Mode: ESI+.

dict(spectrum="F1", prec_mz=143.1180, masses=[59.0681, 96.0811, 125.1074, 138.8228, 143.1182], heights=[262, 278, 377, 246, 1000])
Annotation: C7H15N2O+; most likely C7H14N2O as [M+H]+. No structure assigned. Eluted at 1344 s. CE 35.
Candidates for C7H14N2O [M+H]+, with the chance of each: OCC12CNCC1CNC2: 0.28; OC1CNC2CNCC2C1 (in silico): 0.03; other: 0.69
Peak assignments: 96.0811 = C6H10N+ loss of CH5NO; 125.1074 = C7H13N2+ loss of H2O; 143.1182 = C7H15N2O+ (precursor)

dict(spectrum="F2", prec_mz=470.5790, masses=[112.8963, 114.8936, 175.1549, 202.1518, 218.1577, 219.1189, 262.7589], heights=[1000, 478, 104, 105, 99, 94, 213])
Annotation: Reads as inorganic or metal-containing ion. Eluted at 1345 s. CE 35.

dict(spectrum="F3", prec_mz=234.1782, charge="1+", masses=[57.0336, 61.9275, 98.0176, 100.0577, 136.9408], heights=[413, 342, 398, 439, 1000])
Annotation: The ion is C12H25O4+. The selected precursor is its M+1 isotope peak. The spectrum may be mixed. Eluted at 1345 s. CE 35.

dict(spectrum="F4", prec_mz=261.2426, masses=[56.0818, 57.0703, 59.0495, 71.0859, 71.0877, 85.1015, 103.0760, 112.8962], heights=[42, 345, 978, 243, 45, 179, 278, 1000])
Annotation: C15H33O3+; most likely C15H32O3 as [M+H]+. No structure assigned. Eluted at 1345 s. CE 35.
Candidates for C15H32O3 [M+H]+, with the chance of each: 1-[2-(2-methoxyethoxy)ethoxy]decane, CCCCCCCCCCOCCOCCOC: 0.45; other: 0.55
Peak assignments: 57.0703 = C4H9+; 59.0495 = C3H7O+; 71.0859 = C5H11+; 85.1015 = C6H13+; 103.0760 = C5H11O2+

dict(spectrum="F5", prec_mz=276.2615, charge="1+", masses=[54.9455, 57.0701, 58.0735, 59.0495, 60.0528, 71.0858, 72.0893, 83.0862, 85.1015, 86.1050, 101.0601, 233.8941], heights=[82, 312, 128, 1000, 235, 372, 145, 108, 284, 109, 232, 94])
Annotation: C16H35O3+; most likely C16H34O3 as [M+H]+. No structure assigned. The selected precursor is its M+1 isotope peak. Eluted at 1346 s. CE 35.

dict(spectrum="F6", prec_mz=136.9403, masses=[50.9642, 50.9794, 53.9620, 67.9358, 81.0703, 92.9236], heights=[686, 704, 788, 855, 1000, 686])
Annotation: Reads as inorganic or metal-containing ion. Eluted at 1346 s. CE 35.

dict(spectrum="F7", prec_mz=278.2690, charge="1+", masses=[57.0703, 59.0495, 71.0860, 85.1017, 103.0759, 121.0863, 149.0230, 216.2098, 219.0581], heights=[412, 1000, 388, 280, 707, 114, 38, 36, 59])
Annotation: Tentatively 1-[2-(2-methoxyethoxy)ethoxy]decane, CCCCCCCCCCOCCOCCOC or a related isomer (C15H32O3, [M+NH4]+). Eluted at 1346 s. CE 35.
Candidates for C15H32O3 [M+NH4]+, with the chance of each: 1-[2-(2-methoxyethoxy)ethoxy]decane, CCCCCCCCCCOCCOCCOC: 0.52; 2-(1-decoxypropan-2-yloxy)ethanol, CCCCCCCCCCOCC(C)OCCO: 0.04; other: 0.44
Peak assignments: 57.0703 = C4H9+; 59.0495 = C3H7O+; 71.0860 = C5H11+; 85.1017 = C6H13+; 103.0759 = C5H11O2+; 121.0863 = C5H13O3+

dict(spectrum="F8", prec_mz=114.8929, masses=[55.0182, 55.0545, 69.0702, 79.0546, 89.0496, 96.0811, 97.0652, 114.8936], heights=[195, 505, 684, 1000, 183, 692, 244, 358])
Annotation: Not annotated. Eluted at 1346 s. CE 35.

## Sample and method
Source: Vibrio cholerae
Instrument: Thermo Fusion Orbitrap
This injection: strain: N16961 background; material: bacterial cells; method: hilic pos; sample source: Bacterial origin; factor: mutanat
Title: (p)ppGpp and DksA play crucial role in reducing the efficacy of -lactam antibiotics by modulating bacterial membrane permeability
